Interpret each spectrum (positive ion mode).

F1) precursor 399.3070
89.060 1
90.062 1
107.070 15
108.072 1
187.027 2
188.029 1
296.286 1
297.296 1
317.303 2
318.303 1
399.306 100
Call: C21H44NaO5+; most likely C21H44O5 as [M+Na]+. No structure assigned. This ion alone may not settle the call. Eluted at 7.1 min.
Fragment ions: 107.070 C4H11O3+; 317.303 C19H41O3+ (C2H3NaO2 lost); 399.306 C21H44NaO5+ (precursor)

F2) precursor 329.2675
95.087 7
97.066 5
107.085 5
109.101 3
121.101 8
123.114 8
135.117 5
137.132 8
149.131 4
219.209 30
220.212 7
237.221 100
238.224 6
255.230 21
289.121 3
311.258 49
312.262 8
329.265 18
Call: Probably MG 16:1, C19H36O4, as [M+H]+. Eluted at 6.7 min.
Fragment ions: 107.085 C8H11+; 121.101 C9H13+; 135.117 C10H15+ (C9H22O4 lost); 137.132 C10H17+ (C9H20O4 lost); 149.131 C11H17+ (C8H20O4 lost); 219.209 C16H27+ (C3H10O4 lost); 237.221 C16H29O+ (C3H8O3 lost); 255.230 C16H31O2+ (C3H6O2 lost); 311.258 C19H35O3+ (H2O lost); 329.265 C19H37O4+ (precursor)

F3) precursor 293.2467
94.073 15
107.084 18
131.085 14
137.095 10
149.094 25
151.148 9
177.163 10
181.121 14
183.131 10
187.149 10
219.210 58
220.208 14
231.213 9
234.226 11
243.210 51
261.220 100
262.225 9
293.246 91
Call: C19H33O2+; most likely C19H32O2 as [M+H]+. No structure assigned. Likely class: Fatty Acyls. Eluted at 7.1 min.
Fragment ions: 107.084 C8H11+ (C11H22O2 lost); 131.085 C10H11+ (C9H22O2 lost); 137.095 C9H13O+ (C10H20O lost); 149.094 C10H13O+ (C9H20O lost); 151.148 C11H19+ (C8H14O2 lost); 177.163 C13H21+ (C6H12O2 lost); 181.121 C11H17O2+ (C8H16 lost); 219.210 C16H27+ (C3H6O2 lost); 243.210 C18H27+ (CH6O2 lost); 261.220 C18H29O+ (CH4O lost); 293.246 C19H33O2+ (precursor)

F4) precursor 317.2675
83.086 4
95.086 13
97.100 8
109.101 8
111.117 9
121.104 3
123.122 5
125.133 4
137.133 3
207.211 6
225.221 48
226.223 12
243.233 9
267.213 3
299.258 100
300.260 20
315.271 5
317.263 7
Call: Probably MG 15:0, C18H36O4, as [M+H]+. Eluted at 6.8 min.
Fragment ions: 95.086 C7H11+; 97.100 C7H13+; 109.101 C8H13+; 111.117 C8H15+; 207.211 C15H27+ (C3H10O4 lost); 225.221 C15H29O+ (C3H8O3 lost); 299.258 C18H35O3+ (H2O lost)

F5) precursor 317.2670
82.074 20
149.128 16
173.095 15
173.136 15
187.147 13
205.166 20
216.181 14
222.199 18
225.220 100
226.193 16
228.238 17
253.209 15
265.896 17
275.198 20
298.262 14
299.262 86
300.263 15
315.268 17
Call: Tentatively the lipid MG 15:0 (C18H36O4, [M+H]+). Some main peaks are unassigned, so the spectrum may be mixed. Eluted at 6.9 min.

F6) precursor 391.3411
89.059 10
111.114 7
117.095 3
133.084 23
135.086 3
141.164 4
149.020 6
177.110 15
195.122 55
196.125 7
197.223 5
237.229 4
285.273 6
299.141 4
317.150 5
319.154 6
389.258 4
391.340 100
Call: C22H47O5+; most likely C22H46O5 as [M+H]+. No structure assigned. Likely class: Organooxygen compounds. Eluted at 6.7 min.
Candidates for C22H46O5 [M+H]+, with the chance of each: 2-[2-[2-(2-tetradecoxyethoxy)ethoxy]ethoxy]ethanol, CCCCCCCCCCCCCCOCCOCCOCCOCCO 0.38; 2-[2-[2-(2-tetradecan-6-yloxyethoxy)ethoxy]ethoxy]ethanol, CCCCCCCCC(CCCCC)OCCOCCOCCOCCO 0.09; 2-[2-[2-(2-tetradecan-7-yloxyethoxy)ethoxy]ethoxy]ethanol, CCCCCCCC(CCCCCC)OCCOCCOCCOCCO 0.06; 1-[2-[2-[2-(2-hexoxyethoxy)ethoxy]ethoxy]ethoxy]octane, CCCCCCCCOCCOCCOCCOCCOCCCCCC 0.06; 1-[2-[2-[2-(2-heptoxyethoxy)ethoxy]ethoxy]ethoxy]heptane, CCCCCCCOCCOCCOCCOCCOCCCCCCC 0.05; other 0.36
Fragment ions: 141.164 C10H21+; 195.122 C8H19O5+ (C14H28 lost); 391.340 C22H47O5+ (precursor)

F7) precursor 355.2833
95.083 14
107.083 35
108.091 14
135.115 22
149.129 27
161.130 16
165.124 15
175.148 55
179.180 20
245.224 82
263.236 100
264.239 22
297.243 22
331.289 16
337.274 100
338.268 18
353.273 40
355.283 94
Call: Tentatively the lipid MG 18:2 (C21H38O4, [M+H]+). Eluted at 7.0 min.
Fragment ions: 135.115 C10H15+; 175.148 C13H19+ (C8H20O4 lost); 179.180 C13H23+ (C8H16O4 lost); 245.224 C18H29+ (C3H10O4 lost); 263.236 C18H31O+ (C3H8O3 lost); 297.243 C18H33O3+ (C3H6O lost); 337.274 C21H37O3+ (H2O lost); 355.283 C21H39O4+ (precursor)

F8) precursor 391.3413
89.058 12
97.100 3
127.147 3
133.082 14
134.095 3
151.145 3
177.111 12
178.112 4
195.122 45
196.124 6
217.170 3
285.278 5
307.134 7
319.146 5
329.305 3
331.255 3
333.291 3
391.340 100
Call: C22H47O5+; most likely C22H46O5 as [M+H]+. No structure assigned. Eluted at 6.8 min.
Candidates for C22H46O5 [M+H]+, with the chance of each: 2-[2-[2-(2-tetradecoxyethoxy)ethoxy]ethoxy]ethanol, CCCCCCCCCCCCCCOCCOCCOCCOCCO 0.38; 2-[2-[2-(2-tetradecan-6-yloxyethoxy)ethoxy]ethoxy]ethanol, CCCCCCCCC(CCCCC)OCCOCCOCCOCCO 0.07; 1-[2-[2-[2-(2-heptoxyethoxy)ethoxy]ethoxy]ethoxy]heptane, CCCCCCCOCCOCCOCCOCCOCCCCCCC 0.07; 1-[2-[2-[2-(2-hexoxyethoxy)ethoxy]ethoxy]ethoxy]octane, CCCCCCCCOCCOCCOCCOCCOCCCCCC 0.06; 2-[2-[2-(2-tetradecan-7-yloxyethoxy)ethoxy]ethoxy]ethanol, CCCCCCCC(CCCCCC)OCCOCCOCCOCCO 0.06; other 0.36
Fragment ions: 97.100 C7H13+; 127.147 C9H19+; 195.122 C8H19O5+ (C14H28 lost); 285.278 C18H37O2+ (C4H10O3 lost); 329.305 C20H41O3+ (C2H6O2 lost); 391.340 C22H47O5+ (precursor)

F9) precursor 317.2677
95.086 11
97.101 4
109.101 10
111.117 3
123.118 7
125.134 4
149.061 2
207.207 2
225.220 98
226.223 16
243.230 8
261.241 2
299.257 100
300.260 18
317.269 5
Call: Probably MG 15:0, C18H36O4, as [M+H]+. Eluted at 6.9 min.
Fragment ions: 95.086 C7H11+; 109.101 C8H13+; 225.220 C15H29O+ (C3H8O3 lost); 243.230 C15H31O2+ (C3H6O2 lost); 299.257 C18H35O3+ (H2O lost); 317.269 C18H37O4+ (precursor)

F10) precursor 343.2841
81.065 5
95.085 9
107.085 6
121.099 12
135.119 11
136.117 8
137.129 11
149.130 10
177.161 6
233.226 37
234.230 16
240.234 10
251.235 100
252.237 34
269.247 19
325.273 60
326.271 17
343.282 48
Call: Probably MG 17:1, C20H38O4, as [M+H]+. A better scan would help confirm this. Eluted at 7.1 min.
Fragment ions: 95.085 C7H11+; 107.085 C8H11+; 121.099 C9H13+; 233.226 C17H29+ (C3H10O4 lost); 251.235 C17H31O+ (C3H8O3 lost); 269.247 C17H33O2+ (C3H6O2 lost); 325.273 C20H37O3+ (H2O lost); 343.282 C20H39O4+ (precursor)

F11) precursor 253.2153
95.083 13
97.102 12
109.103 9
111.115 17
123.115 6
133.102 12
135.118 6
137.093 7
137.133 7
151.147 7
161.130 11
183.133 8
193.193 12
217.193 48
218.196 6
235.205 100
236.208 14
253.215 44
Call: Ion formula C16H29O2+; adduct and structure open. A better scan would help confirm this. Eluted at 6.8 min.
Fragment ions: 97.102 C7H13+ (C9H16O2 lost); 111.115 C8H15+ (C8H14O2 lost); 123.115 C9H15+ (C7H14O2 lost); 151.147 C11H19+ (C5H10O2 lost); 217.193 C16H25+ (2 H2O lost); 235.205 C16H27O+ (H2O lost); 253.215 C16H29O2+ (precursor)

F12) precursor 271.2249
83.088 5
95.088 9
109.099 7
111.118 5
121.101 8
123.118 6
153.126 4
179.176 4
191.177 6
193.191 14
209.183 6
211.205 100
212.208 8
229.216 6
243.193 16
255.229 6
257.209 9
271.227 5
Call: Tentative composition C16H31O3+. Eluted at 6.6 min.
Fragment ions: 121.101 C9H13+ (C7H18O3 lost); 123.118 C9H15+ (C7H16O3 lost); 153.126 C10H17O+ (C6H14O2 lost); 211.205 C14H27O+ (C2H4O2 lost); 229.216 C14H29O2+ (C2H2O lost); 243.193 C14H27O3+ (C2H4 lost); 257.209 C15H29O3+ (CH2 lost); 271.227 C16H31O3+ (precursor)

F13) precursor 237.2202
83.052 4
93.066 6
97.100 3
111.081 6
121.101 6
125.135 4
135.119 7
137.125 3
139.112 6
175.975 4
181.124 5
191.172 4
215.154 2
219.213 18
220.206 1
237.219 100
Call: Ion formula C16H29O+; adduct and structure open. Eluted at 6.8 min.

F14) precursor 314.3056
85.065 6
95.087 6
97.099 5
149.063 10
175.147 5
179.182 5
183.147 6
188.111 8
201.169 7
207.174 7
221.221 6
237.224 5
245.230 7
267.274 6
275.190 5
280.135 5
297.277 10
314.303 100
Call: Tentative composition C19H40NO2+. Eluted at 7.1 min.

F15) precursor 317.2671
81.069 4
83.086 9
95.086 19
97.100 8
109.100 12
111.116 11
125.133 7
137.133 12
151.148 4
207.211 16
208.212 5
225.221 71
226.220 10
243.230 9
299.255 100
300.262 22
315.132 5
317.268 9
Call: Probably MG 15:0, C18H36O4, as [M+H]+. Eluted at 6.8 min.
Fragment ions: 83.086 C6H11+; 95.086 C7H11+; 97.100 C7H13+; 109.100 C8H13+; 111.116 C8H15+; 125.133 C9H17+ (C9H20O4 lost); 137.133 C10H17+ (C8H20O4 lost); 207.211 C15H27+ (C3H10O4 lost); 225.221 C15H29O+ (C3H8O3 lost); 243.230 C15H31O2+ (C3H6O2 lost); 299.255 C18H35O3+ (H2O lost); 317.268 C18H37O4+ (precursor)

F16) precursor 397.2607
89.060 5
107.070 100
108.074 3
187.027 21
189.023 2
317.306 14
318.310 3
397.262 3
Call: Tentatively 2-(2-pentadecoxyethoxy)ethyl hydrogen sulfate, CCCCCCCCCCCCCCCOCCOCCOS(=O)(=O)O or a related isomer (C19H40O6S, [M+H]+). Eluted at 7.0 min.
Candidates for C19H40O6S [M+H]+, with the chance of each: 2-(2-pentadecoxyethoxy)ethyl hydrogen sulfate, CCCCCCCCCCCCCCCOCCOCCOS(=O)(=O)O 0.62; other 0.38
Fragment ions: 89.060 C4H9O2+; 107.070 C4H11O3+; 187.027 C4H11O6S+; 317.306 C19H41O3+ (SO3 lost); 397.262 C19H41O6S+ (precursor)

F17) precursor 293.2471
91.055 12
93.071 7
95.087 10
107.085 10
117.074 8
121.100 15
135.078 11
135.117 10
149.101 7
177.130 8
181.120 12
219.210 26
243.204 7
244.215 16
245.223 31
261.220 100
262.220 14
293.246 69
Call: Tentatively the lipid FA 18:3 methyl ester (C19H32O2, [M+H]+). Eluted at 7.1 min.
Fragment ions: 107.085 C8H11+ (C11H22O2 lost); 121.100 C9H13+ (C10H20O2 lost); 135.117 C10H15+ (C9H18O2 lost); 181.120 C11H17O2+ (C8H16 lost); 219.210 C16H27+ (C3H6O2 lost); 245.223 C18H29+ (CH4O2 lost); 261.220 C18H29O+ (CH4O lost); 293.246 C19H33O2+ (precursor)

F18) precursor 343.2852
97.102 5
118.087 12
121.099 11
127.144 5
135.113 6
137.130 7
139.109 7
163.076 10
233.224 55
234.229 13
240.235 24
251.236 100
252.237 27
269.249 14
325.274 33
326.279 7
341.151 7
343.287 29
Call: Tentatively the lipid MG 17:1 (C20H38O4, [M+H]+). A better scan would help confirm this. Eluted at 7.1 min.
Fragment ions: 233.224 C17H29+ (C3H10O4 lost); 251.236 C17H31O+ (C3H8O3 lost); 325.274 C20H37O3+ (H2O lost)

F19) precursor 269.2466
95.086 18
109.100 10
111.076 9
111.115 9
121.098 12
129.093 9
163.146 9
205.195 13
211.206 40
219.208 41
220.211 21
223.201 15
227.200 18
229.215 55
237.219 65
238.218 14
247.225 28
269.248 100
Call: Ion formula C17H33O2+; adduct and structure open. Likely class: Fatty Acyls. Eluted at 6.9 min.
Fragment ions: 95.086 C7H11+ (C10H22O2 lost); 109.100 C8H13+ (C9H20O2 lost); 111.115 C8H15+ (C9H18O2 lost); 205.195 C15H25+ (C2H8O2 lost); 211.206 C14H27O+ (C3H6O lost); 219.208 C16H27+ (CH6O2 lost); 227.200 C14H27O2+ (C3H6 lost); 229.215 C14H29O2+ (C3H4 lost); 237.219 C16H29O+ (CH4O lost); 269.248 C17H33O2+ (precursor)

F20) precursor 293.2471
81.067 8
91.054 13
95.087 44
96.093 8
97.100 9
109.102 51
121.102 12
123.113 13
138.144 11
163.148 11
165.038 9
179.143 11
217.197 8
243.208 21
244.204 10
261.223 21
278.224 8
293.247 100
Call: Tentatively the lipid FA 18:3 methyl ester (C19H32O2, [M+H]+). Eluted at 6.8 min.

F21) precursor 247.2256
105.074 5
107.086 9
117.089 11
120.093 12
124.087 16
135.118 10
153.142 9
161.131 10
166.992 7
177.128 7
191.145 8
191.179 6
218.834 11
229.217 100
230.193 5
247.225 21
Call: Tentative composition C14H31O3+. A better scan would help confirm this. Eluted at 7.0 min.

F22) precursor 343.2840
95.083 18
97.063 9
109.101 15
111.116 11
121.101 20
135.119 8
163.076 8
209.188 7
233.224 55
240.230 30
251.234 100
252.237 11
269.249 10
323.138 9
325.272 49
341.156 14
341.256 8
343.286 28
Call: C20H39O4+; most likely C20H38O4 as [M+H]+. No structure assigned. Eluted at 7.1 min.
Fragment ions: 97.063 C6H9O+; 109.101 C8H13+; 111.116 C8H15+; 121.101 C9H13+; 209.188 C14H25O+ (C6H14O3 lost); 233.224 C17H29+ (C3H10O4 lost); 251.234 C17H31O+ (C3H8O3 lost); 325.272 C20H37O3+ (H2O lost); 343.286 C20H39O4+ (precursor)

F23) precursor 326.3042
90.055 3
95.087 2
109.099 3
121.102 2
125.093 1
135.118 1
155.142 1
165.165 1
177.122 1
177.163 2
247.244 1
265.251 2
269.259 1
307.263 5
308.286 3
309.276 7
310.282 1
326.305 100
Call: C20H40NO2+; most likely C20H39NO2 as [M+H]+. No structure assigned. Eluted at 7.0 min.

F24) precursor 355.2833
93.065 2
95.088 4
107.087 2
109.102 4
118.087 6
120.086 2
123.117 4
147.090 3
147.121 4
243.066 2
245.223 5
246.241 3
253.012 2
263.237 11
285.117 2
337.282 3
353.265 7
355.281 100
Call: Tentatively the lipid MG 18:2 (C21H38O4, [M+H]+). Eluted at 7.1 min.

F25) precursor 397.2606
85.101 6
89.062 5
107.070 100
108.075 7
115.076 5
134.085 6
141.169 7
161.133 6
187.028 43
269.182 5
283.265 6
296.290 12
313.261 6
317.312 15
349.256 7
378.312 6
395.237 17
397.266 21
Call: Tentative composition C19H41O6S+. A better scan would help confirm this. Eluted at 7.1 min.
Candidates for C19H40O6S [M+H]+, with the chance of each: CCCCCCCCCCCC(CCS(=O)(=O)O)COCCOCCO 0.15; CCCCCCC(CCCC)COCCOCCOCCCS(=O)(=O)O 0.11; 2-(2-pentadecoxyethoxy)ethyl hydrogen sulfate, CCCCCCCCCCCCCCCOCCOCCOS(=O)(=O)O 0.03; other 0.71
Fragment ions: 85.101 C6H13+; 107.070 C4H11O3+; 115.076 C6H11O2+; 349.256 C18H37O6+ (CH4S lost)

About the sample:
Organism: Homo sapiens
Mass spectrometer: maXis
Preparation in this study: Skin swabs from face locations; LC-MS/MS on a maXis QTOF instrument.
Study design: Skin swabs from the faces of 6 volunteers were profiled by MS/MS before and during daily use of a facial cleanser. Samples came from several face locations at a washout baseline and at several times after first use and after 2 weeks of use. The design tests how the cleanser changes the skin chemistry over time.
Material: facial skin swab
Time: day 14, 88 hours after use
Treatment: Colgate facial cleanser
Data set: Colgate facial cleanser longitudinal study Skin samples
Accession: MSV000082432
